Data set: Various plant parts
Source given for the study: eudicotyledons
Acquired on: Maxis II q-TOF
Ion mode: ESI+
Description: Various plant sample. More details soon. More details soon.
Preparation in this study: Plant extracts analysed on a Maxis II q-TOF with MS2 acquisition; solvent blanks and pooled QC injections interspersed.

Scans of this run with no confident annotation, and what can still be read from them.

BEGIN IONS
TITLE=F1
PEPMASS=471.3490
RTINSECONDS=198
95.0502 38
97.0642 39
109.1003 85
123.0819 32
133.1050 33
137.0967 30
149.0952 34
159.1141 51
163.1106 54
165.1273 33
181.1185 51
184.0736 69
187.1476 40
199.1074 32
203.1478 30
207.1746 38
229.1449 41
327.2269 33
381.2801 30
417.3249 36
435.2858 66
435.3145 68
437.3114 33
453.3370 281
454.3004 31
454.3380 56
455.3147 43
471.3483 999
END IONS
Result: Tentative composition C30H47O4+.

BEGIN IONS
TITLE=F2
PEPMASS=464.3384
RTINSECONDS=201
133.1021 82
147.1194 86
161.1350 127
163.1116 133 C11H15O+
173.1320 94 C13H17+
181.0850 160 C10H13O3+
184.0729 128 C9H12O4+•
191.1445 94
205.1647 87
215.1510 82
229.1917 84
247.2041 104
365.2869 162
383.2927 441 C26H39O2+
393.2772 211 C27H37O2+
401.3046 325 C26H41O3+
411.2529 182
411.2888 740 C27H39O3+
412.2916 79
419.3215 132
427.2858 107
428.2917 79
429.3006 999 C27H41O4+
430.2998 207
446.3047 188 C27H42O5+•
447.3085 645 C27H43O5+
448.3173 158 C27H44O5+•
464.3376 291 precursor
END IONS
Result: Likely formula C27H42O5 ([M+NH4]+, ion C27H46NO5+).

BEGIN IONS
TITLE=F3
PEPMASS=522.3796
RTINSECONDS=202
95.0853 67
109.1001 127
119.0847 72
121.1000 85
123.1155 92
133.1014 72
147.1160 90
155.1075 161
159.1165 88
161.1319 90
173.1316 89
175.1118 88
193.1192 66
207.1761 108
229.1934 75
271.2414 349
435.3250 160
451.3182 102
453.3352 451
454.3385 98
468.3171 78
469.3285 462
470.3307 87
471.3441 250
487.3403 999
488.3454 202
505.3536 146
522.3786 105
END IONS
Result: Likely formula C30H48O6 ([M+NH4]+, ion C30H52NO6+).

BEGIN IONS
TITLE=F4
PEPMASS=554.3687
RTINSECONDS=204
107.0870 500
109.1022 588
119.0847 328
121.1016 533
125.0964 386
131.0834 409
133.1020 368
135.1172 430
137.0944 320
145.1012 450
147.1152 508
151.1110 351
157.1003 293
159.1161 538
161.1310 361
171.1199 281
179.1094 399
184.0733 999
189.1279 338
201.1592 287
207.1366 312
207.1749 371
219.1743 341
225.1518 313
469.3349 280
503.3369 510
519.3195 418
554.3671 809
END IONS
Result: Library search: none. No confident formula. Fragments with one fitting formula: 159.1161 C12H15+, 157.1003 C12H13+, 145.1012 C11H13+, 125.0964 C8H13O+, 119.0847 C9H11+.

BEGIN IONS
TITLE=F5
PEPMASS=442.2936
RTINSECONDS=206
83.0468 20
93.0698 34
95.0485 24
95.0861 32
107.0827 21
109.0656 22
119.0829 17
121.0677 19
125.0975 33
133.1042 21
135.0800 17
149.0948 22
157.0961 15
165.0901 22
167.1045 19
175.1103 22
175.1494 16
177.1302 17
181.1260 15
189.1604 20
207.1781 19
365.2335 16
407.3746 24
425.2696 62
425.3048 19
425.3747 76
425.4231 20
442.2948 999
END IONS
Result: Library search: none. No confident formula. Fragments with one fitting formula: 109.0656 C7H9O+, 95.0861 C7H11+, 93.0698 C7H9+.

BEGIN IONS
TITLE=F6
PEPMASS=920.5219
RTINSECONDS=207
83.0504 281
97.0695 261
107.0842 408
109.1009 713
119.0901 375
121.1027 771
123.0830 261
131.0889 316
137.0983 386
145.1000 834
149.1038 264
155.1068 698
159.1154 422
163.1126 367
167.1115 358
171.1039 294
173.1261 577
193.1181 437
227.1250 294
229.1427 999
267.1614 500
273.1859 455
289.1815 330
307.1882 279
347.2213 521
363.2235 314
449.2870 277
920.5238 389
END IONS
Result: Tentative composition C45H78NO18+.

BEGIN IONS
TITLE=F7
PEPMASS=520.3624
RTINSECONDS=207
109.1003 61 C8H13+
119.0868 82
133.1020 64
147.1173 65
159.1179 59
161.1332 63
173.1339 116
175.1487 70
184.1324 71 C10H18NO2+
215.1803 158 C16H23+
217.1256 98
373.2567 62 C20H37O6+
391.2660 58
415.2965 86
421.3103 85 C29H41O2+
433.3077 243
439.3228 89 C29H43O3+
449.3054 450 C30H41O3+
450.3083 91
451.3212 164
467.3151 999 C30H43O4+
468.3165 241
469.3316 93
485.3228 282
487.3395 64
503.3006 119
503.3328 146
520.3683 243 precursor
END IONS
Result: Tentative composition C30H50NO6+.

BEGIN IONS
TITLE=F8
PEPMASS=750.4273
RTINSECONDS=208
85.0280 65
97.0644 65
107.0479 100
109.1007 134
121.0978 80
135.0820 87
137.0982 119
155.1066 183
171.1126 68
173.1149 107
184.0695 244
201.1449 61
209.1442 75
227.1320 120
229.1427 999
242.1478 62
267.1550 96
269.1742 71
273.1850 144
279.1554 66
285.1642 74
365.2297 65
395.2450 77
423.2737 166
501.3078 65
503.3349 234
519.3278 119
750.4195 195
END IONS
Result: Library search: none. No confident formula. Fragments with one fitting formula: 155.1066 C9H15O2+, 109.1007 C8H13+, 85.0280 C4H5O2+.

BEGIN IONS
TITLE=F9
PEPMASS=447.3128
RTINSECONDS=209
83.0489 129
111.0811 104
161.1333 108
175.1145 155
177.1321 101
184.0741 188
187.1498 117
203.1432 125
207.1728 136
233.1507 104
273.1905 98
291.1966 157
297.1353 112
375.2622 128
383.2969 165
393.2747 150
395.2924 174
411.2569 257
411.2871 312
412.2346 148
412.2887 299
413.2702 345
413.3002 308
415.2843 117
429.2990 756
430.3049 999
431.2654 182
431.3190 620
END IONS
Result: Tentative composition C27H43O5+.

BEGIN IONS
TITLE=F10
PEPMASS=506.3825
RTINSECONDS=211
107.0848 65 C8H11+
109.1013 88 C8H13+
135.1171 92
147.1185 62
159.1171 58 C12H15+
175.1471 53
179.1080 87
189.1618 101
207.1737 285 C14H23O+
345.2418 77 C22H33O3+
413.2961 64
425.3020 56
435.3245 136 C30H43O2+
437.3397 224
443.3508 85 C29H47O3+
451.3135 54
453.3370 579 C30H45O3+
454.3423 122
455.3508 428
470.3359 92
471.3472 999 C30H47O4+
472.3470 158
487.3322 56
488.3095 82
488.3461 122
489.3207 229
489.3583 266 C30H49O5+
490.3567 59
END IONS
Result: Tentative composition C30H52NO5+.

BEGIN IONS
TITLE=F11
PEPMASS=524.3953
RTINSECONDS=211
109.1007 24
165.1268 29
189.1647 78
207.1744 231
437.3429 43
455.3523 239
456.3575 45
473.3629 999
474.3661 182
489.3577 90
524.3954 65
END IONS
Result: Likely formula C30H50O6 ([M+NH4]+, ion C30H54NO6+).

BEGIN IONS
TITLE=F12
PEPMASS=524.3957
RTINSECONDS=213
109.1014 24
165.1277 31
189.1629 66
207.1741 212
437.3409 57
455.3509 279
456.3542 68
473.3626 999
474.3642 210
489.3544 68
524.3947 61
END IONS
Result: Likely formula C30H50O6 ([M+NH4]+, ion C30H54NO6+).

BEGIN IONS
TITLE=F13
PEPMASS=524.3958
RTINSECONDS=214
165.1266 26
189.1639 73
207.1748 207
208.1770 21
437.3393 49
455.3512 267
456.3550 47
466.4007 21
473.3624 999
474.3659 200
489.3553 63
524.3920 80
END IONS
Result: Likely formula C30H50O6 ([M+NH4]+, ion C30H54NO6+).

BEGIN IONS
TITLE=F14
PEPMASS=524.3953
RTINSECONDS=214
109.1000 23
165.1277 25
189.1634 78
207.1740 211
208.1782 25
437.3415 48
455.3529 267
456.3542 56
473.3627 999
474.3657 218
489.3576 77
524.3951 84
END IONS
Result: Likely formula C30H50O6 ([M+NH4]+, ion C30H54NO6+).

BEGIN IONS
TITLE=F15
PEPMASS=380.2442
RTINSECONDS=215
123.1175 26
125.1324 26
137.1325 124 C10H17+
161.0573 36
175.0388 147 C10H7O3+
177.0549 21
189.0548 30
207.0658 283 C11H11O4+
209.0804 40
221.0815 110 C12H13O4+
267.1739 40 C19H23O+
285.1839 152 C19H25O2+
295.1709 39
313.1777 229
314.1837 29
317.2111 156 C20H29O3+
327.1979 84
345.2054 999 C21H29O4+
346.2085 180
END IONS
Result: Likely formula C21H30O5 ([M+NH4]+, ion C21H34NO5+).
Structure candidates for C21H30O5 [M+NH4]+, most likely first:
- 0.13 COC(=O)C(C)=C1C(=O)C(O)C2C3(C)CCCC(C)(C)C3CCC23OC13
- 0.04 C=C(C(=O)OC)C1=CC2(O)CCC3C(C)(C)CCCC3(C)C2C(O)C1=O
- 0.03 COC(=O)C1C2=CC(=O)OC2(O)CC2C1CCC1C(C)(C)CCCC21C (in silico)
- 0.03 COC(=O)C1c2ccoc2CC2C1C(O)C(O)C1C(C)(C)CCCC21C
- 0.77 none of these

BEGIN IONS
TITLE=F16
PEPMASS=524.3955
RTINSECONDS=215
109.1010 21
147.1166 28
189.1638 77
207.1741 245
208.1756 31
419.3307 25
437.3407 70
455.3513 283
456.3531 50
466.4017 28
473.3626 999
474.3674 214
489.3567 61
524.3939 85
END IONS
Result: Likely formula C30H50O6 ([M+NH4]+, ion C30H54NO6+).

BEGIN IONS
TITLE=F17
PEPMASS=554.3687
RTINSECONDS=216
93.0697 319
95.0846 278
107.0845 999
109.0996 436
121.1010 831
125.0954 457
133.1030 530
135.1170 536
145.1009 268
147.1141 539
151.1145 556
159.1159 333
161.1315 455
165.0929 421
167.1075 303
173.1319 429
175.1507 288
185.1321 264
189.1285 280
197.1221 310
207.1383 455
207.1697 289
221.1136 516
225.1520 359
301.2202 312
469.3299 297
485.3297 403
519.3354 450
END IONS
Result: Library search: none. No confident formula. Fragments with one fitting formula: 173.1319 C13H17+, 167.1075 C10H15O2+, 159.1159 C12H15+, 145.1009 C11H13+, 93.0697 C7H9+.

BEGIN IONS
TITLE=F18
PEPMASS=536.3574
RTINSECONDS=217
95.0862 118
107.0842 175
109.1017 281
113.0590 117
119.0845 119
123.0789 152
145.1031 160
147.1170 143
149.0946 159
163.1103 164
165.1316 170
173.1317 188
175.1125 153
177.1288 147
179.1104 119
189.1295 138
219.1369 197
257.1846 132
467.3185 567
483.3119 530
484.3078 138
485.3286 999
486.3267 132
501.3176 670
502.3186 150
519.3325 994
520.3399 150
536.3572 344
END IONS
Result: Ion formula C30H50NO7+; adduct and structure open. A better scan would help confirm this.

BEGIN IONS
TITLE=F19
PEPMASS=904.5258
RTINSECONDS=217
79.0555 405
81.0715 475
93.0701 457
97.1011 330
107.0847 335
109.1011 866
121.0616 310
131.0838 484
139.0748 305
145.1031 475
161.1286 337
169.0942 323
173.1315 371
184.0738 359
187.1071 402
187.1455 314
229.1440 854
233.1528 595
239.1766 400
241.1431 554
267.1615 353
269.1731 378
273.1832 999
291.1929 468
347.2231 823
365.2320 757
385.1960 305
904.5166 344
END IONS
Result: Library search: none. No confident formula. Fragments with one fitting formula: 173.1315 C13H17+, 109.1011 C8H13+, 107.0847 C8H11+, 97.1011 C7H13+, 93.0701 C7H9+.
